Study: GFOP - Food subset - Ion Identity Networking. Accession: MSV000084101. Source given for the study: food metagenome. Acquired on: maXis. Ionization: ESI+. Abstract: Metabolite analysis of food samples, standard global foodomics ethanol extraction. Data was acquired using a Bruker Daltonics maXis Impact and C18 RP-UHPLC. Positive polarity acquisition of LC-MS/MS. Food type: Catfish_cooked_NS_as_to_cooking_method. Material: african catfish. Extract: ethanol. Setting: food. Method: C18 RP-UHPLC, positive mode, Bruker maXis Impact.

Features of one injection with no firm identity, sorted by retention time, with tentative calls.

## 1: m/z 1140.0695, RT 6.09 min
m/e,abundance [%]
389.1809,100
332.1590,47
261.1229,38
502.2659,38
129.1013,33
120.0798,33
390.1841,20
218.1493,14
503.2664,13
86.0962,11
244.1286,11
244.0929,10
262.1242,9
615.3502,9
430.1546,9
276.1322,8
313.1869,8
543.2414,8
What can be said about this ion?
By mass alone: 86.0962 C5H12N+.

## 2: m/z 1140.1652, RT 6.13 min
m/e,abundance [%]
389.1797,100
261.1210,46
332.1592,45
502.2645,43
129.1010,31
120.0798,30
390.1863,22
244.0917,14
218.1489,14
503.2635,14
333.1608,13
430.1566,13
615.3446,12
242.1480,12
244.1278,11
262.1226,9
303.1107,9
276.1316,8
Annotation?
Unknown.

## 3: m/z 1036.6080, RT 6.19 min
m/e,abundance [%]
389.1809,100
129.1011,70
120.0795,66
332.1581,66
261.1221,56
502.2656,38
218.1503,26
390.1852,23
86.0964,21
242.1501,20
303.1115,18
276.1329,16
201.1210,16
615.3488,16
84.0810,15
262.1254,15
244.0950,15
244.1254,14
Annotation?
By mass alone: 86.0964 C5H12N+, 84.0810 C5H10N+. Often a marker: 86.0964 (leucine or isoleucine immonium), 84.0810 (lysine or pipecolate immonium); isomers are possible.

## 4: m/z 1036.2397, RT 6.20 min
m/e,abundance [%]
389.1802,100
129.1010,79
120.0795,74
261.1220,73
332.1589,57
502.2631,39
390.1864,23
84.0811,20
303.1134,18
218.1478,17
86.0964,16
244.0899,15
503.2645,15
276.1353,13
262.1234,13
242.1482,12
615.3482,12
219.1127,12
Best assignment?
By mass alone: 86.0964 C5H12N+, 84.0811 C5H10N+. Often a marker: 86.0964 (leucine or isoleucine immonium), 84.0811 (lysine or pipecolate immonium); isomers are possible.

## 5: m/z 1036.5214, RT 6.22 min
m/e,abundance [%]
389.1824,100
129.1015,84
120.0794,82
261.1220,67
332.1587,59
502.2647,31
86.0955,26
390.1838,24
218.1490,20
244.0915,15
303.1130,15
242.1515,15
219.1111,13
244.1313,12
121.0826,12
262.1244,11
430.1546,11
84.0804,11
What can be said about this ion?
By mass alone: 86.0955 C5H12N+, 84.0804 C5H10N+. Often a marker: 86.0955 (leucine or isoleucine immonium); isomers are possible.

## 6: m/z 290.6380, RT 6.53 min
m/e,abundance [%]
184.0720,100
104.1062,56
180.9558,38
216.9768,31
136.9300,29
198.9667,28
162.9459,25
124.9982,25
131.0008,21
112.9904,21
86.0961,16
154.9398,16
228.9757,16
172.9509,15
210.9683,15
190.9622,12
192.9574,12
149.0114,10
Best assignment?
By mass alone: 86.0961 C5H12N+.

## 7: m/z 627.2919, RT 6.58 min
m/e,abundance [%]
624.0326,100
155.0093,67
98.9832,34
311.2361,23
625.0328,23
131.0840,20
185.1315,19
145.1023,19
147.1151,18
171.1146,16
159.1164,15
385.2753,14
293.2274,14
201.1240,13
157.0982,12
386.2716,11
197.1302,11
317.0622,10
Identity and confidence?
By mass alone: 159.1164 C12H15+, 131.0840 C10H11+.

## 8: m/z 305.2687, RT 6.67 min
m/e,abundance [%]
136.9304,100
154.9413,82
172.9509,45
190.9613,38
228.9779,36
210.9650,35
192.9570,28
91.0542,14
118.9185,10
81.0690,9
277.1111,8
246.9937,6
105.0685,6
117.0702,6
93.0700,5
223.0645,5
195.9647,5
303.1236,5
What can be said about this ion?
By mass alone: 105.0685 C8H9+, 93.0700 C7H9+, 91.0542 C7H7+, 81.0690 C6H9+.

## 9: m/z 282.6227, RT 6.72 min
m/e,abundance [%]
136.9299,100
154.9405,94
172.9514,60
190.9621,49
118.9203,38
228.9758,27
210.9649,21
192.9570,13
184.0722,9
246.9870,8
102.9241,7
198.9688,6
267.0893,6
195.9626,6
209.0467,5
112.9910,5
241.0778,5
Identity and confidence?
Likely inorganic or metal-containing ion.

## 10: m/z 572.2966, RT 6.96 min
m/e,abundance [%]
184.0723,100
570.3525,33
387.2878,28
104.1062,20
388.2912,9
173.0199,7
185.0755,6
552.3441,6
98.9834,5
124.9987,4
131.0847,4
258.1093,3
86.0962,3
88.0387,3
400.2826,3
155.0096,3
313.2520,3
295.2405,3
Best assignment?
A weak lead: LPS 22:5, C28H46NO9P, [M+H]+.
Peak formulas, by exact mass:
387.2878 C25H39O3+
184.0723 C5H15NO4P+
173.0199 C3H10O6P+
124.9987 C2H6O4P+
104.1062 C5H14NO+
98.9834 H4O4P+

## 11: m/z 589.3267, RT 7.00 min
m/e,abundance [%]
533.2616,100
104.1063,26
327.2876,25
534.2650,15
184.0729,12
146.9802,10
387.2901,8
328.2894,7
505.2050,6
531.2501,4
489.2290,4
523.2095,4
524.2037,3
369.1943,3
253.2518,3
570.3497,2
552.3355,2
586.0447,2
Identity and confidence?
Neutral losses: C4H8 to 533.2616. By mass alone: 104.1063 C5H14NO+. Often a marker: 104.1063 (choline); isomers are possible.

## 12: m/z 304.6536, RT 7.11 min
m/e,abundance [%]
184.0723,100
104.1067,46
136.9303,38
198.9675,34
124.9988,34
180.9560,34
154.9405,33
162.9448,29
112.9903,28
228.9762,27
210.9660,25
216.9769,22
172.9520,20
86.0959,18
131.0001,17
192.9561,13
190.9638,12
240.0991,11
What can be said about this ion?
By mass alone: 104.1067 C5H14NO+, 86.0959 C5H12N+. Often a marker: 104.1067 (choline); isomers are possible.

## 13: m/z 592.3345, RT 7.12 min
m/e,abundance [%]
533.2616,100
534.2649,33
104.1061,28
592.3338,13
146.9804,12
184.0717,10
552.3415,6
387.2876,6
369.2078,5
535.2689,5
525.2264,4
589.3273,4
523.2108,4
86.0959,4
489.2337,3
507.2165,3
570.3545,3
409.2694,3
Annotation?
A weak lead: LPC 22:5, C30H52NO7P, [M+Na]+.
Peak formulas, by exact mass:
533.2616 C27H43NaO7P+
387.2876 C25H39O3+
146.9804 C2H5NaO4P+
104.1061 C5H14NO+

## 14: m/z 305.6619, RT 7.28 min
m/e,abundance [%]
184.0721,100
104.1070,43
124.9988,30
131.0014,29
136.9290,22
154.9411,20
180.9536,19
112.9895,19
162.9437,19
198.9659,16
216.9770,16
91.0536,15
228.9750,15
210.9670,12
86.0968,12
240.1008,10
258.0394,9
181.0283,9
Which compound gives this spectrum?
By mass alone: 104.1070 C5H14NO+, 91.0536 C7H7+, 86.0968 C5H12N+. Often a marker: 104.1070 (choline), 91.0536 (benzyl or tropylium); isomers are possible.

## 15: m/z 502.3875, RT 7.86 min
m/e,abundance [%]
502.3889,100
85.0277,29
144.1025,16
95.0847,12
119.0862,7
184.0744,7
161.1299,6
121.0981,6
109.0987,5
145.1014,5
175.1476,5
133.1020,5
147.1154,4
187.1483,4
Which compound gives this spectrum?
By mass alone: 147.1154 C11H15+, 95.0847 C7H11+, 85.0277 C4H5O2+.

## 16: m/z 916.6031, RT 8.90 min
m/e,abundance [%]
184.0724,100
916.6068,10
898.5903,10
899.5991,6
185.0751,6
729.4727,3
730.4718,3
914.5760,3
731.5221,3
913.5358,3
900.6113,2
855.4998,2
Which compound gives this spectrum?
Ion C52H87NO10P+, likely [M+H]+ of C52H86NO10P; structure open.
Possible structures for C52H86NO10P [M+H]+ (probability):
6% CCC=CCC=CCC=CCC=CCC=CC=CC(O)CCC(=O)OC(COC(=O)CCCCCCCCCCc1oc(CCCCC)c(C)c1C)COP(=O)([O-])OCC[N+](C)(C)C
5% CCC=CCC=CCC=CCC=CCC=CC=CC(O)CCC(=O)OCC(COP(=O)([O-])OCC[N+](C)(C)C)OC(=O)CCCCCCCCCCc1oc(CCCCC)c(C)c1C
89% other
Peak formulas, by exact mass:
916.6068 C52H87NO10P+ precursor
898.5903 C52H85NO9P+
184.0724 C5H15NO4P+

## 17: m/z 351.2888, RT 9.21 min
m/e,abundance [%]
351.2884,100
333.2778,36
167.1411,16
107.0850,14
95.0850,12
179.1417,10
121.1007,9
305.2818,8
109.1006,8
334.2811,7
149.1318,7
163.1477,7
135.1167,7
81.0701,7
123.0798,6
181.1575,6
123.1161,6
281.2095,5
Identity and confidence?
[M+H]+ of C22H38O3; a weak lead is 3,4-Dimethyl-5-pentyl-2-furanundecanoic acid, CCCCCc1oc(CCCCCCCCCCC(=O)O)c(C)c1C or something close to it.
Possible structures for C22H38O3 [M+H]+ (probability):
41% 3,4-Dimethyl-5-pentyl-2-furanundecanoic acid, CCCCCc1oc(CCCCCCCCCCC(=O)O)c(C)c1C
4% 11-(5-hexyl-4-methylfuran-2-yl)undecanoic acid, CCCCCCc1oc(CCCCCCCCCCC(=O)O)cc1C
55% other
Peak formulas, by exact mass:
351.2884 C22H39O3+ precursor
333.2778 C22H37O2+
305.2818 C21H37O+
281.2095 C17H29O3+
181.1575 C12H21O+
179.1417 C12H19O+
167.1411 C11H19O+
163.1477 C12H19+
149.1318 C11H17+
135.1167 C10H15+
123.1161 C9H15+
123.0798 C8H11O+
121.1007 C9H13+
109.1006 C8H13+
107.0850 C8H11+
95.0850 C7H11+
81.0701 C6H9+

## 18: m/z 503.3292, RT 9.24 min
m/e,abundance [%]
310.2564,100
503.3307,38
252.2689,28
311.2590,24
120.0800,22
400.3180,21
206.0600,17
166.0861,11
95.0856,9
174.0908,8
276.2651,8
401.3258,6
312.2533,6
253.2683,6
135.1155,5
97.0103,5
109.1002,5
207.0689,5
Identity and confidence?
By mass alone: 166.0861 C9H12NO2+, 135.1155 C10H15+, 95.0856 C7H11+. Tentative formulas, best first: C29H47N2O3S+ 0.29.

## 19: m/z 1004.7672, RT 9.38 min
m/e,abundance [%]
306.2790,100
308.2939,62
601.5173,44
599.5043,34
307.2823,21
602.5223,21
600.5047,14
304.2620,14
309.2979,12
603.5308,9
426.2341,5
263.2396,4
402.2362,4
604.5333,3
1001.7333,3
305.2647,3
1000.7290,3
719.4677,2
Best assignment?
Ion C59H107NO9P+, likely [M+H]+ of C59H106NO9P; structure open.
Possible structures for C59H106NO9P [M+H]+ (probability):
30% CCCCCC=CCC=CCCCCCCCC(=O)NCCOP(=O)(O)OCC(COC(=O)CCCCCCCC=CCCCCCCCC)OC(=O)CCCCCCCC=CCC=CCCCCC
70% other
Peak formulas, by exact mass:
603.5308 C39H71O4+
601.5173 C39H69O4+
308.2939 C20H38NO+
306.2790 C20H36NO+
304.2620 C20H34NO+

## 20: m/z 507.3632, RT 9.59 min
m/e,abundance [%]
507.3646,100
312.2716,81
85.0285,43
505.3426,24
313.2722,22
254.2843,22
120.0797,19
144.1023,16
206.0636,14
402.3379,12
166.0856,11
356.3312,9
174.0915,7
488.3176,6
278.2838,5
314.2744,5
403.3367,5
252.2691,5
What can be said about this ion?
By mass alone: 85.0285 C4H5O2+.

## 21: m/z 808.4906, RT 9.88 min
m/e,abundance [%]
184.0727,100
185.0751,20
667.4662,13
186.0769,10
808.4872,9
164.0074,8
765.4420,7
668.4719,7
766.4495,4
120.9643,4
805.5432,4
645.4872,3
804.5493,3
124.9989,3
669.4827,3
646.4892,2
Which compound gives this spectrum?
Tentative composition C45H72NNaO8P+. Likely class: Glycerophospholipids. Another ion of the same compound would help confirm this.
Peak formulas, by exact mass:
808.4872 C45H72NNaO8P+ precursor
765.4420 C43H67NaO8P+
668.4719 C39H68NNaO4P+
164.0074 C2H8NNaO4P+

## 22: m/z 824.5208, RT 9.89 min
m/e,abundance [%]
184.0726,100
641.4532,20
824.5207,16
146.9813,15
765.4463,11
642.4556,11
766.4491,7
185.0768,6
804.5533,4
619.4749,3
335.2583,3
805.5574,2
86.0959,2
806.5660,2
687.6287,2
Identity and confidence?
Tentative composition C46H76NNaO8P+.
Peak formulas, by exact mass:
824.5207 C46H76NNaO8P+ precursor
765.4463 C43H67NaO8P+
146.9813 C2H5NaO4P+

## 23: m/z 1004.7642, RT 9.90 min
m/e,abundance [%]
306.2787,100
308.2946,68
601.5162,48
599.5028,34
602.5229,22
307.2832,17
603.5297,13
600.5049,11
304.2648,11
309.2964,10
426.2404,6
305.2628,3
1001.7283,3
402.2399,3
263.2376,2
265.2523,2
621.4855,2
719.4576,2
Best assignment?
Ion C59H107NO9P+, likely [M+H]+ of C59H106NO9P; structure open. Likely class: Glycerophospholipids.
Possible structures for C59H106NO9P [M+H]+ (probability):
30% CCCCCC=CCC=CCCCCCCCC(=O)NCCOP(=O)(O)OCC(COC(=O)CCCCCCCC=CCCCCCCCC)OC(=O)CCCCCCCC=CCC=CCCCCC
70% other
Peak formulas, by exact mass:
603.5297 C39H71O4+
601.5162 C39H69O4+
599.5028 C39H67O4+
308.2946 C20H38NO+
306.2787 C20H36NO+

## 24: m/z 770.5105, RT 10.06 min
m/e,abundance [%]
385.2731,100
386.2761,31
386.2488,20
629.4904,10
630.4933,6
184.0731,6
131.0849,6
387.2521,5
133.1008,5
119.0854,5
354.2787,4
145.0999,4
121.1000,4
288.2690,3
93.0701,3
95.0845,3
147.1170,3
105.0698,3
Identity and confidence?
Tentative composition C45H73NO7P+.
Peak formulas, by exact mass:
629.4904 C43H65O3+
385.2731 C25H37O3+
354.2787 C24H36NO+
184.0731 C5H15NO4P+
145.0999 C11H13+
133.1008 C10H13+
131.0849 C10H11+
119.0854 C9H11+

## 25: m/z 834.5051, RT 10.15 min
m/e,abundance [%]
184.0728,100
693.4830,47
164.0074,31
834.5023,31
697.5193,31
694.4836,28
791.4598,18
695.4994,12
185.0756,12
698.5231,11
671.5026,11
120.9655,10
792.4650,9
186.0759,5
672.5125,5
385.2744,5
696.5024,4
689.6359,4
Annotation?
Tentative composition C47H74NNaO8P+. Likely class: Glycerophospholipids. Another ion of the same compound would help confirm this.
Peak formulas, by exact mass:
834.5023 C47H74NNaO8P+ precursor
791.4598 C45H69NaO8P+
671.5026 C45H67O4+
164.0074 C2H8NNaO4P+
